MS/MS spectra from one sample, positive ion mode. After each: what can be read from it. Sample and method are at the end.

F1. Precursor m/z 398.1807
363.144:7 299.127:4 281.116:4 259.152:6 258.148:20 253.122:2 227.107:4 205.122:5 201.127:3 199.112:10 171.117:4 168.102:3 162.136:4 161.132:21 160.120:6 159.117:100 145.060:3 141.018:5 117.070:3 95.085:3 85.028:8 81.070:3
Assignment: The ion is C19H28NO8+. Likely class: Organooxygen compounds. A better scan would help confirm this. (p = 0.96). tR 258 s.
Fragment ions: m/z 85.028 C4H5O2+; m/z 141.018 C6H5O4+; m/z 159.117 C12H15+; m/z 161.132 C12H17+; m/z 199.112 C14H15O+; m/z 205.122 C13H17O2+; m/z 258.148 C16H20NO2+; m/z 363.144 C19H23O7+ (loss of H2O + NH3)

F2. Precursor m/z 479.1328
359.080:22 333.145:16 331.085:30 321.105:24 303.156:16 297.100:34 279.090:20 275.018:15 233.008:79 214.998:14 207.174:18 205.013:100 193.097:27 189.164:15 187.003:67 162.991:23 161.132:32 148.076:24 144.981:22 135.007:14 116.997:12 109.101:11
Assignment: Fragments with one fitting formula: 161.132 C12H17+, 109.101 C8H13+. Formula: undetermined. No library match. tR 260 s.

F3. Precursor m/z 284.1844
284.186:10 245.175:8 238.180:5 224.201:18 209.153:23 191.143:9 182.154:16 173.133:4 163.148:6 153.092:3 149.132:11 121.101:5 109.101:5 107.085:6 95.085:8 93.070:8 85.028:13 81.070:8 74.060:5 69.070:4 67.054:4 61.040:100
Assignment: Ion formula probably C15H26NO4+. Another ion of the same compound would help confirm this. Much of the strong signal is not assigned to this ion. tR 261 s.

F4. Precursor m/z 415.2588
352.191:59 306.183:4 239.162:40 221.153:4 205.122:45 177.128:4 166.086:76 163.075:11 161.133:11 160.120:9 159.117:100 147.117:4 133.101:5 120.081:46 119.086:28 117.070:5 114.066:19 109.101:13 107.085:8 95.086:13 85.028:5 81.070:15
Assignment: Ion formula probably C24H35N2O4+. (p = 0.53). tR 262 s.
Fragment ions: m/z 81.070 C6H9+; m/z 85.028 C4H5O2+; m/z 95.086 C7H11+; m/z 107.085 C8H11+; m/z 109.101 C8H13+; m/z 117.070 C9H9+; m/z 119.086 C9H11+; m/z 120.081 C8H10N+; m/z 133.101 C10H13+; m/z 147.117 C11H15+; m/z 159.117 C12H15+; m/z 161.133 C12H17+; m/z 163.075 C10H11O2+; m/z 166.086 C9H12NO2+; m/z 177.128 C12H17O+; m/z 205.122 C13H17O2+; m/z 221.153 C14H21O2+; m/z 352.191 C22H26NO3+ (loss of C2H9NO)

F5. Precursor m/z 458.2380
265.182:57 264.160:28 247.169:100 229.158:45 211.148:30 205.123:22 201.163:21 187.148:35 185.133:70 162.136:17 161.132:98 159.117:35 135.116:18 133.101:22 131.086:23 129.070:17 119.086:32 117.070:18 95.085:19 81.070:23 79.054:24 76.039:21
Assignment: Ion formula probably C22H36NO9+. (p = 0.83). tR 262 s.
Fragment ions: m/z 79.054 C6H7+; m/z 81.070 C6H9+; m/z 95.085 C7H11+; m/z 117.070 C9H9+; m/z 119.086 C9H11+; m/z 129.070 C10H9+; m/z 131.086 C10H11+; m/z 133.101 C10H13+; m/z 135.116 C10H15+; m/z 159.117 C12H15+; m/z 161.132 C12H17+; m/z 185.133 C14H17+; m/z 187.148 C14H19+; m/z 201.163 C15H21+; m/z 205.123 C13H17O2+; m/z 211.148 C16H19+; m/z 229.158 C16H21O+; m/z 247.169 C16H23O2+; m/z 264.160 C15H22NO3+; m/z 265.182 C19H23N+•

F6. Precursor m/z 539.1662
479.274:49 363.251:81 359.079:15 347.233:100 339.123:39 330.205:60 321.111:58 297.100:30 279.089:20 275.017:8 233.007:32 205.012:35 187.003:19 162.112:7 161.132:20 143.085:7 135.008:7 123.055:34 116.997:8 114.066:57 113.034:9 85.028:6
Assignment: Fragments with one fitting formula: 161.132 C12H17+, 143.085 C11H11+, 123.055 C6H7N2O+, 114.066 C4H8N3O+, 113.034 C4H5N2O2+, 85.028 C4H5O2+. Formula: undetermined. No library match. tR 263 s.

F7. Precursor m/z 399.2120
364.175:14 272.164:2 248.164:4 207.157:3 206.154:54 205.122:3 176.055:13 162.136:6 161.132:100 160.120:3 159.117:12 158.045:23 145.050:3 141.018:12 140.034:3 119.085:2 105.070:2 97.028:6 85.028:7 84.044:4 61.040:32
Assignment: Ion formula probably C19H31N2O7+. (p = 0.59). tR 266 s.
Fragment ions: m/z 85.028 C4H5O2+; m/z 97.028 C5H5O2+; m/z 141.018 C6H5O4+; m/z 158.045 C6H8NO4+; m/z 159.117 C12H15+; m/z 161.132 C12H17+; m/z 176.055 C6H10NO5+; m/z 206.154 C13H20NO+; m/z 248.164 C15H22NO2+; m/z 364.175 C19H26NO6+ (loss of H2O + NH3)

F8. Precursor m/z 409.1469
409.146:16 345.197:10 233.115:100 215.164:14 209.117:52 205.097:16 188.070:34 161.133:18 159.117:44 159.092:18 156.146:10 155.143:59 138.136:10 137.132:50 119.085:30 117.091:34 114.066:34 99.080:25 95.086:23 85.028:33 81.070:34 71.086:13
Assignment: Precursor loses C6H8O6 to 233.115. Fragments with one fitting formula: 161.133 C12H17+, 159.117 C12H15+, 159.092 C10H11N2+, 155.143 C10H19O+, 137.132 C10H17+, 119.085 C9H11+, 117.091 C6H13O2+, 114.066 C4H8N3O+, 99.080 C6H11O+, 95.086 C7H11+, 85.028 C4H5O2+, 81.070 C6H9+, 71.086 C5H11+. Often a marker: 159.092 (tryptophan immonium); isomers are possible. Formula: undetermined. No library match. tR 267 s.

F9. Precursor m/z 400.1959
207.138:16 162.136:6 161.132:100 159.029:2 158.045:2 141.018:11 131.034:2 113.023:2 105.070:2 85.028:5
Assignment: [M+NH4]+ of C19H26O8; probably CC(C)Cc1ccc(C(C)C(=O)OC2OC(C(=O)O)C(O)C(O)C2O)cc1 or a near isomer. Likely class: Organooxygen compounds. (p = 0.71). tR 268 s.
Fragment ions: m/z 85.028 C4H5O2+; m/z 141.018 C6H5O4+; m/z 161.132 C12H17+; m/z 207.138 C13H19O2+
Chance of each structure for C19H26O8 [M+NH4]+: 71% CC(C)Cc1ccc(C(C)C(=O)OC2OC(C(=O)O)C(O)C(O)C2O)cc1; 29% other

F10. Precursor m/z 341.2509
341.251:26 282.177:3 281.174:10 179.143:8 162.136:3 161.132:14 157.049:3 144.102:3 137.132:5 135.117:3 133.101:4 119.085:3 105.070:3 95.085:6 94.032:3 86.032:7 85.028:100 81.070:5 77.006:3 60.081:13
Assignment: Likely the lipid CAR 12:2 (C19H33NO4, [M+H]+). The selected precursor is its M+1 isotope peak. (p = 0.72). tR 269 s.

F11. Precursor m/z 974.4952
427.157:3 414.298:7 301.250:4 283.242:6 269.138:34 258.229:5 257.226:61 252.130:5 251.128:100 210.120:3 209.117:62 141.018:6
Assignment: Ion formula probably C47H76NO20+. (p = 0.51). tR 270 s.
Fragment ions: m/z 141.018 C6H5O4+; m/z 209.117 C12H17O3+; m/z 251.128 C14H19O4+; m/z 257.226 C19H29+; m/z 269.138 C14H21O5+; m/z 283.242 C21H31+; m/z 414.298 C26H40NO3+

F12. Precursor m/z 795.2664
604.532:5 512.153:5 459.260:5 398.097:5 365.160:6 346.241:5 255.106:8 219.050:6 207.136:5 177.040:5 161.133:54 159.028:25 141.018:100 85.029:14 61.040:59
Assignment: Fragments with one fitting formula: 161.133 C12H17+, 85.029 C4H5O2+. Formula: undetermined. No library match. tR 277 s.

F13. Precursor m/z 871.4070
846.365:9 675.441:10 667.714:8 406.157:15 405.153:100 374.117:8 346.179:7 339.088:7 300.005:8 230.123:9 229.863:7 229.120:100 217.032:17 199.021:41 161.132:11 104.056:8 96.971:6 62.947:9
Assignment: Ion formula probably C44H64NaO16+. (p = 0.67). tR 278 s.
Fragment ions: m/z 161.132 C12H17+; m/z 199.021 C6H8NaO6+; m/z 217.032 C6H10NaO7+; m/z 229.120 C13H18NaO2+

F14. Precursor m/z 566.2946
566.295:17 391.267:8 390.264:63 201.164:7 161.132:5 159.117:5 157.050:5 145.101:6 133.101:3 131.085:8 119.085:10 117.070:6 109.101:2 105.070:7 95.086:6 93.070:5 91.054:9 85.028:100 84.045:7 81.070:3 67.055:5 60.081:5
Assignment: Ion formula probably C29H44NO10+. (p = 0.84). tR 281 s.
Fragment ions: m/z 60.081 C3H10N+; m/z 67.055 C5H7+; m/z 84.045 C4H6NO+; m/z 85.028 C4H5O2+; m/z 91.054 C7H7+; m/z 93.070 C7H9+; m/z 95.086 C7H11+; m/z 105.070 C8H9+; m/z 117.070 C9H9+; m/z 119.085 C9H11+; m/z 131.085 C10H11+; m/z 145.101 C11H13+; m/z 157.050 C7H9O4+; m/z 159.117 C12H15+; m/z 161.132 C12H17+; m/z 201.164 C15H21+; m/z 390.264 C23H36NO4+; m/z 566.295 C29H44NO10+ (precursor)

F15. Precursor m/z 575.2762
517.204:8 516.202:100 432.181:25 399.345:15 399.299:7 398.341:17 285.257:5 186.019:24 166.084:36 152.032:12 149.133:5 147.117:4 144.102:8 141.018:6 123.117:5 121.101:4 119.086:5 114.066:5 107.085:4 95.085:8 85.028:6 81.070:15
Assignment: Precursor loses C3H9N to 516.202. Fragments with one fitting formula: 144.102 C7H14NO2+, 119.086 C9H11+, 95.085 C7H11+, 85.028 C4H5O2+, 81.070 C6H9+. Formula: undetermined. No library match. tR 283 s.

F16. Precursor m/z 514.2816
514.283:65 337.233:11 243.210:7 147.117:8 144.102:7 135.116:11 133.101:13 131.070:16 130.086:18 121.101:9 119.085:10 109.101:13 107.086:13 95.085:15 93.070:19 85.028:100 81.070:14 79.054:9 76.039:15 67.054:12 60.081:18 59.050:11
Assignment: Fragments with one fitting formula: 147.117 C11H15+, 144.102 C7H14NO2+, 135.116 C10H15+, 133.101 C10H13+, 131.070 C6H11O3+, 130.086 C6H12NO2+, 121.101 C9H13+, 119.085 C9H11+, 109.101 C8H13+, 107.086 C8H11+, 95.085 C7H11+, 93.070 C7H9+, 85.028 C4H5O2+, 81.070 C6H9+, 79.054 C6H7+, 76.039 C2H6NO2+, 67.054 C5H7+, 60.081 C3H10N+, 59.050 C3H7O+. Often a marker: 85.028 (the acylcarnitine marker); isomers are possible. Candidate ion formulas, none certain: C26H44NO7S+ 0.47. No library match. tR 283 s.

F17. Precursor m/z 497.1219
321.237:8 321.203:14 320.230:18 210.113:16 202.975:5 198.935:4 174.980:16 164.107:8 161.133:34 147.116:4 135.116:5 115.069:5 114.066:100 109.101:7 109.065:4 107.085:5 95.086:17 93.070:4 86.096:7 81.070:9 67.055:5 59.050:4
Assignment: Fragments with one fitting formula: 164.107 C10H14NO+, 161.133 C12H17+, 114.066 C4H8N3O+, 109.101 C8H13+, 107.085 C8H11+, 95.086 C7H11+, 86.096 C5H12N+, 81.070 C6H9+, 67.055 C5H7+. Formula: undetermined. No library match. tR 284 s.

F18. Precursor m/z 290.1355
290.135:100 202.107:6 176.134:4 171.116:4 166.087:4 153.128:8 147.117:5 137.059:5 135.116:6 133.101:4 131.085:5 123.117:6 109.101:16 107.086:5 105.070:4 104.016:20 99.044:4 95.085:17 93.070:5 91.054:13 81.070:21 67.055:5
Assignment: Ion formula probably C14H21NNaO4+. Another ion of the same compound would help confirm this. (p = 0.74). tR 285 s.
Fragment ions: m/z 67.055 C5H7+; m/z 81.070 C6H9+; m/z 91.054 C7H7+; m/z 93.070 C7H9+; m/z 95.085 C7H11+; m/z 99.044 C5H7O2+; m/z 105.070 C8H9+; m/z 107.086 C8H11+; m/z 109.101 C8H13+; m/z 123.117 C9H15+; m/z 131.085 C10H11+; m/z 133.101 C10H13+; m/z 135.116 C10H15+; m/z 137.059 C8H9O2+; m/z 147.117 C11H15+; m/z 153.128 C10H17O+; m/z 166.087 C9H12NO2+; m/z 171.116 C13H15+; m/z 202.107 C9H16NO4+ (loss of C5H5Na); m/z 290.135 C14H21NNaO4+ (precursor)

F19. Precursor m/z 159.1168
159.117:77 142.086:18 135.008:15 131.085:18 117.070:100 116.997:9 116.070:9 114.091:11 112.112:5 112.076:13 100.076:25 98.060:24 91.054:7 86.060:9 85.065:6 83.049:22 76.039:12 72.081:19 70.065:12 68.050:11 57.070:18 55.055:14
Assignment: Precursor loses C2H4 to 131.085, C3H6 to 117.070. Fragments with one fitting formula: 131.085 C10H11+, 117.070 C9H9+, 91.054 C7H7+, 57.070 C4H9+, 55.055 C4H7+. Formula: undetermined. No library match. tR 285 s.

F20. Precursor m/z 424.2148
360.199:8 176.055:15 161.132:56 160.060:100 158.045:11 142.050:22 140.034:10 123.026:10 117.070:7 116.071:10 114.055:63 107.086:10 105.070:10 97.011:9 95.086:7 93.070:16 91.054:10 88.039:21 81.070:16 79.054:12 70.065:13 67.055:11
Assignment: Ion formula probably C22H34NO5S+. (p = 0.61). tR 287 s.
Fragment ions: m/z 67.055 C5H7+; m/z 70.065 C4H8N+; m/z 79.054 C6H7+; m/z 81.070 C6H9+; m/z 88.039 C3H6NO2+; m/z 91.054 C7H7+; m/z 93.070 C7H9+; m/z 95.086 C7H11+; m/z 97.011 C5H5S+; m/z 105.070 C8H9+; m/z 107.086 C8H11+; m/z 114.055 C5H8NO2+; m/z 116.071 C5H10NO2+; m/z 117.070 C9H9+; m/z 123.026 C7H7S+; m/z 140.034 C6H6NO3+; m/z 142.050 C6H8NO3+; m/z 158.045 C6H8NO4+; m/z 160.060 C6H10NO4+; m/z 161.132 C12H17+; m/z 176.055 C6H10NO5+; m/z 360.199 C21H30NO2S+ (loss of CH2O2 + H2O)
Chance of each structure for C22H33NO5S [M+H]+: 21% CC1=CC(=O)OC(CC(O)C2CSC(=O)N2)CC(O)CCC(C)C=CC=CCC1; 4% CC1=CC(=O)OC2CC(CCC(C)CC=CCCC1)OC(O)(C1CSC(=O)N1)C2; 75% other

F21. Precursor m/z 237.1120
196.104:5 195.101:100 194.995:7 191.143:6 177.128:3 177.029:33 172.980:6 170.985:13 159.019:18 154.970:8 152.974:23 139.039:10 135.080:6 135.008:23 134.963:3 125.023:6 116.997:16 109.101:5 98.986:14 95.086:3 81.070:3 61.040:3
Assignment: Ion formula probably C13H17O4+. (p = 0.78). tR 292 s.
Fragment ions: m/z 109.101 C8H13+; m/z 125.023 C6H5O3+; m/z 135.080 C9H11O+; m/z 139.039 C7H7O3+ (loss of C6H10O); m/z 195.101 C11H15O3+ (loss of C2H2O)

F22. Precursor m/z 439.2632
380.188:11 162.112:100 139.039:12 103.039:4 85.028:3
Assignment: Fragments with one fitting formula: 162.112 C7H16NO3+, 139.039 C7H7O3+. Candidate ion formulas, none certain: C23H39N2O4S+ 0.16. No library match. tR 307 s.

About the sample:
Organism or sample type: Homo sapiens
Instrument: Q Exactive
Study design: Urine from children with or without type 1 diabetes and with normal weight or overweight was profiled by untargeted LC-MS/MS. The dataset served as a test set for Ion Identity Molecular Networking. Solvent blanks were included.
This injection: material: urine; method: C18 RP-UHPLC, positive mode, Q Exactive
Project: IIN - Seed Urine Data
Accession: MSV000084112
